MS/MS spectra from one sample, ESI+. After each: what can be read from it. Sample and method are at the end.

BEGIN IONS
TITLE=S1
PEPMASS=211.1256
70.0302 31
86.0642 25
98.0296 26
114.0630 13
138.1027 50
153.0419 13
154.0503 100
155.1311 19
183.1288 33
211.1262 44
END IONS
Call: Unknown. Retention time: 2.7 min.

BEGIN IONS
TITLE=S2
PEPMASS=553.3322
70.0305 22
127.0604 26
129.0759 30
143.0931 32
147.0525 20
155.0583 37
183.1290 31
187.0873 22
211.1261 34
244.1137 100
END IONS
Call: Low-mass fragments fit 143.0931 C5H11N4O+. Retention time: 2.7 min.

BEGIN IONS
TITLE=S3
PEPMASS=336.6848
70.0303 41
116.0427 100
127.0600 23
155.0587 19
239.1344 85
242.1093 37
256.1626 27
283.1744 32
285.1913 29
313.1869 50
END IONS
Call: Unassigned. Retention time: 2.7 min.

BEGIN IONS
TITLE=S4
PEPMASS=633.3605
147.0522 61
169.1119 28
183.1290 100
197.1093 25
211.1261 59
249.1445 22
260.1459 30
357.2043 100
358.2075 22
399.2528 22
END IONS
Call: Unknown. Retention time: 2.8 min.

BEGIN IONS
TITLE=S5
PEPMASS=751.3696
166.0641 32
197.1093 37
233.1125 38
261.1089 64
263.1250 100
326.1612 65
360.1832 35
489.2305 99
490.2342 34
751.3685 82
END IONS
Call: Best ion formula, uncertain: C38H51N6O10+. This spectrum alone may not be enough to confirm it. Retention time: 3.1 min.
Possible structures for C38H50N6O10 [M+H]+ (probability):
  CC(C)C(NC(=O)C1CCCN1C(=O)C(N)Cc1ccc(O)cc1)C(=O)NC(CCC(=O)O)C(=O)N1CCCC1C(=O)NC(Cc1ccccc1)C(=O)O, p=35%
  not listed, p=65%
Peaks:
  233.1125: C9H17N2O5+
  263.1250: C11H15N6O2+
  326.1612: C17H20N5O2+
  360.1832: C23H24N2O2+•
  489.2305: C19H33N6O9+
  751.3685: C38H51N6O10+ (precursor)

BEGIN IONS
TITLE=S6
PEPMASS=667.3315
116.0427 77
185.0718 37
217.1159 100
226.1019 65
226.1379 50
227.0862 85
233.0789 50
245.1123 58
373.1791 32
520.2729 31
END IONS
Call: Unassigned. Retention time: 3.1 min.

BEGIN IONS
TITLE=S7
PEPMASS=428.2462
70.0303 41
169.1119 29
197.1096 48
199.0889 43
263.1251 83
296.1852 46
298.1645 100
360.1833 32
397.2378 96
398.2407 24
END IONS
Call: Neutral losses: C5H8 to 360.1833. Retention time: 3.3 min.

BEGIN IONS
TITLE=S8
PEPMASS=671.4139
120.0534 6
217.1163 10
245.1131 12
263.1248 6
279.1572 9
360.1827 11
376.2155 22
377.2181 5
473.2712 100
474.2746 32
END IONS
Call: Best ion formula, uncertain: C35H55N6O7+. This spectrum alone may not be enough to confirm it. Retention time: 3.4 min.
Peaks:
  245.1131: C10H17N2O5+
  279.1572: C12H19N6O2+
  360.1827: C21H22N5O+
  376.2155: C24H28N2O2+•
  473.2712: C20H37N6O7+

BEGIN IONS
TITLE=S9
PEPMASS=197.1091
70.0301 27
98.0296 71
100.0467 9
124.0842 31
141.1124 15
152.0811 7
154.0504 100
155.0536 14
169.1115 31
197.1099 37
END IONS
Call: Unassigned. Retention time: 3.9 min.

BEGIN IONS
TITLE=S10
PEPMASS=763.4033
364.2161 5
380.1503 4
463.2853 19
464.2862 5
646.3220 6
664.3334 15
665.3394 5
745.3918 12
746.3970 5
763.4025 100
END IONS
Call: Neutral losses: H2O to 745.3918. Retention time: 4.0 min.

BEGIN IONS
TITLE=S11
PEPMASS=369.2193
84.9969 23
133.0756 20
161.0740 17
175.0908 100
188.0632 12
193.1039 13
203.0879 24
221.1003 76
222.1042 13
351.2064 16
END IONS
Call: Low-mass fragments fit 133.0756 C8H9N2+. Retention time: 4.3 min.

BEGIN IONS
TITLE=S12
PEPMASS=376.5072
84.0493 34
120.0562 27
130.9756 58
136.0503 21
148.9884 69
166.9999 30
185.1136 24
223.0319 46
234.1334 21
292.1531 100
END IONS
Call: Reads as inorganic or metal-containing ion. This scan alone may not settle the call. Retention time: 4.4 min.

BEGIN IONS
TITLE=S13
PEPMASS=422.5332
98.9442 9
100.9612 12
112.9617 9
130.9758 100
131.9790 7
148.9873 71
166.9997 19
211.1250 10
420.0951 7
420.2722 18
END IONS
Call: Reads as inorganic or metal-containing ion. Retention time: 4.4 min.

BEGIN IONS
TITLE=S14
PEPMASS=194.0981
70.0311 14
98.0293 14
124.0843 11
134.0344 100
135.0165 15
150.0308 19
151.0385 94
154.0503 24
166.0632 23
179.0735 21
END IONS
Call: Unknown. Retention time: 4.5 min.

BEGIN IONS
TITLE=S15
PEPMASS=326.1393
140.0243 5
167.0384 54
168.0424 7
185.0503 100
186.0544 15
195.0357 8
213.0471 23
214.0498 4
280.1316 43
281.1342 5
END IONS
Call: Best ion formula, uncertain: C19H20NO4+. Much of the strong signal is not assigned to this ion. Retention time: 4.6 min.

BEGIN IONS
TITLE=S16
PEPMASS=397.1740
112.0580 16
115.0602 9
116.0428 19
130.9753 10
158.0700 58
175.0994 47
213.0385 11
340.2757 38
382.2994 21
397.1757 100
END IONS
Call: Best ion formula, uncertain: C20H26N2NaO5+. This scan alone may not settle the call. Retention time: 4.6 min.

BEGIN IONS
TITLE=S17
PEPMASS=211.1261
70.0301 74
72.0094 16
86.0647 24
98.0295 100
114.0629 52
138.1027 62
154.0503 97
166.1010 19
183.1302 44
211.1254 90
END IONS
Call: Neutral losses: CO to 183.1302. Retention time: 4.7 min.

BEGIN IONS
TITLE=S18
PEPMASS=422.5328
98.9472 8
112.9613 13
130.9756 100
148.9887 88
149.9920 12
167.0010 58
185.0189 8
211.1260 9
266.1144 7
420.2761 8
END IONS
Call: Reads as inorganic or metal-containing ion. Retention time: 4.9 min.

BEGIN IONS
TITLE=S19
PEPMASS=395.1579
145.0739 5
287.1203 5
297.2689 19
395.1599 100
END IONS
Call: Best ion formula, uncertain: C20H24N2NaO5+. This scan alone may not settle the call. Retention time: 5.7 min.

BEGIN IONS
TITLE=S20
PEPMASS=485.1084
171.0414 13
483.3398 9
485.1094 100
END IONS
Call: Reads as siloxane background ion. This scan alone may not settle the call. Retention time: 5.8 min.

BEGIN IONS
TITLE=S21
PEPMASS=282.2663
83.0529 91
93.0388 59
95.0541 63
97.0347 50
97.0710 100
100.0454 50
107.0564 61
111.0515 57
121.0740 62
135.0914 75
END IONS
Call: Not annotated. Retention time: 6.0 min.

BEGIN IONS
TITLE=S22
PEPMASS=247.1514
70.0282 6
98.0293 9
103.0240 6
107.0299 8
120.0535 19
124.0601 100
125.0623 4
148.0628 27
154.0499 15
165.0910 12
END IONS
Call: Low-mass fragments fit 70.0282 C3H4NO+. Retention time: 6.2 min.

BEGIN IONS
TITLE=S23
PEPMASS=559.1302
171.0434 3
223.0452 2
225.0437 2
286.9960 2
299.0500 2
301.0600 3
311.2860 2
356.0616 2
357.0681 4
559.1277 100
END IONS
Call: Best ion formula, uncertain: C26H25ClN6NaO3S+. This scan alone may not settle the call. Retention time: 6.2 min.
Possible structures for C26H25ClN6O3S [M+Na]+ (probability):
  N#CCCN(C1CCCC1)S(=O)(=O)c1ccc(Nc2ncc3c(n2)-c2ccc(Cl)cc2NC(=O)C3)cc1, p=8%
  [C-]#[N+]CCN(C1CCCC1)S(=O)(=O)c1ccc(Nc2ncc3c(n2)-c2ccc(Cl)cc2NC(=O)C3)cc1, p=3%
  not listed, p=89%
Peaks:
  356.0616: C18H15ClN3OS+
  559.1277: C26H25ClN6NaO3S+ (precursor)

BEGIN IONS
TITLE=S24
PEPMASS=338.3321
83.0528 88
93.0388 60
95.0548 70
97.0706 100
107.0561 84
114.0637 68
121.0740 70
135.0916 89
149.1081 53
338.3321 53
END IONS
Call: Low-mass fragments fit 135.0916 C8H11N2+. Retention time: 6.8 min.

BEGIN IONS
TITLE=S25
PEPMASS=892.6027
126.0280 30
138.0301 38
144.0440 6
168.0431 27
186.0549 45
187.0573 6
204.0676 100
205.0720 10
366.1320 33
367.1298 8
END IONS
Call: Low-mass fragments fit 144.0440 C9H6NO+, 138.0301 C5H4N3O2+. Retention time: 7.0 min.

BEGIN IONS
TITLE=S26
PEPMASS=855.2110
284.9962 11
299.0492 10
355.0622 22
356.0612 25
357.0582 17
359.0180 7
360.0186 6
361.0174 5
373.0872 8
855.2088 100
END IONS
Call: Best ion formula, uncertain: C42H40NaO18+. This scan alone may not settle the call. Retention time: 7.6 min.
Peaks:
  357.0582: C16H14NaO8+
  361.0174: C14H10NaO10+
  855.2088: C42H40NaO18+ (precursor)

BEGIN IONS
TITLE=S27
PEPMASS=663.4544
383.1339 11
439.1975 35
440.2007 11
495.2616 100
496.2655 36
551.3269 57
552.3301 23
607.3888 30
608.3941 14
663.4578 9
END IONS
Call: Ion formula C42H64O4P+; adduct and structure open. This scan alone may not settle the call. Retention time: 8.4 min.

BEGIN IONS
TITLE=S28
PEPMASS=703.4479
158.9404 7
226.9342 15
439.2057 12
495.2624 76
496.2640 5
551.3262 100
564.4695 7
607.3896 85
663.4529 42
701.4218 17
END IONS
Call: Best ion formula, uncertain: C42H65NaO5P+. Retention time: 8.5 min.
Peaks:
  495.2624: C28H41NaO4P+
  551.3262: C32H49NaO4P+

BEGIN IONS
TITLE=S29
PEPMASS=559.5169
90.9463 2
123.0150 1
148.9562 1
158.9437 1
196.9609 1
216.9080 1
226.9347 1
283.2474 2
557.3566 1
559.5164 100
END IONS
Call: Reads as inorganic or metal-containing ion. Retention time: 8.7 min.

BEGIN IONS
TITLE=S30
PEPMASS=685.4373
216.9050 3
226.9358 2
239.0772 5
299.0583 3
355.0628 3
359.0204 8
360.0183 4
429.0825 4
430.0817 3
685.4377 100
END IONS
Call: Ion formula C42H63NaO4P+; adduct and structure open. This ion alone may not settle the call. Retention time: 8.9 min.

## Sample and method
Study organism: Skin microbe isolates
Acquired on: impact HD
Preparation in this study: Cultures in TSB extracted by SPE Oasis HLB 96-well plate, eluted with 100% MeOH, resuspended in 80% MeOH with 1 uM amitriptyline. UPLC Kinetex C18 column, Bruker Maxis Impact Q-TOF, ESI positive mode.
Extract: SPE HLB, 100% MeOH elution
Medium: TSB
Material: culture extract of skin isolate
Setting: human skin isolate
Project: Human Skin Microbiome Isolates
Keywords: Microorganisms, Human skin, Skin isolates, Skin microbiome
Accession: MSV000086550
